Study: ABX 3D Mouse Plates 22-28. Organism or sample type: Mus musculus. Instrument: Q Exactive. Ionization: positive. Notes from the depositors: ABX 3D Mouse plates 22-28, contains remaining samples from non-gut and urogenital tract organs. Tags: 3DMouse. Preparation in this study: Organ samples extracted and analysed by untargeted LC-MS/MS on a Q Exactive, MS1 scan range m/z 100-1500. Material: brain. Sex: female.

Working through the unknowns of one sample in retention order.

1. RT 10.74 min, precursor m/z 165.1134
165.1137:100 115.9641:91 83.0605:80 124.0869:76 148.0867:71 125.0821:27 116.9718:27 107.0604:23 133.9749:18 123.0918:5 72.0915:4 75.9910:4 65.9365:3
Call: Ion formula probably C8H13N4+.
Peak formulas, by exact mass: 83.0605 C4H7N2+ (C4H6N2 lost) | 107.0604 C6H7N2+ (C2H6N2 lost) | 123.0918 C7H11N2+ (CH2N2 lost) | 124.0869 C6H10N3+ (C2H3N lost) | 125.0821 C5H9N4+ (C3H4 lost) | 148.0867 C8H10N3+ (NH3 lost) | 165.1137 C8H13N4+ precursor

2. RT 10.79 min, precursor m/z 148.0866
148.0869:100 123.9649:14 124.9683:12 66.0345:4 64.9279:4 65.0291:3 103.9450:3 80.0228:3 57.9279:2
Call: Ion formula probably C8H10N3+. A better scan would help confirm this.

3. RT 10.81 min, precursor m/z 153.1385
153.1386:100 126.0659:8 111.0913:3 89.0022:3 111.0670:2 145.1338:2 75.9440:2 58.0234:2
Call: Ion formula probably C9H17N2+. A better scan would help confirm this.
